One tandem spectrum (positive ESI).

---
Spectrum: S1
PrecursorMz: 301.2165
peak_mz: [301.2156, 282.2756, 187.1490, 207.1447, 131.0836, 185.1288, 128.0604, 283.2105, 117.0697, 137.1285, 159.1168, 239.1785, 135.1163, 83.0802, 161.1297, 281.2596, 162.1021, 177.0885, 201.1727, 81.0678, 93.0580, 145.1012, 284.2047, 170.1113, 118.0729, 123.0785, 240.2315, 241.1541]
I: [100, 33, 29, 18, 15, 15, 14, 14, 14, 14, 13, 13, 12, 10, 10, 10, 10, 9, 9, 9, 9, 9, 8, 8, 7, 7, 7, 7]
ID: Ion formula probably C20H29O2+. Retention 349 s.

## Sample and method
Sample origin: Homo sapiens
MS platform: maXis impact HD
Sample: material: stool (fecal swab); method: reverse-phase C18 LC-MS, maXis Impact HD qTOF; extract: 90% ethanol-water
Project: American Gut Phase 1 - Metabolomics
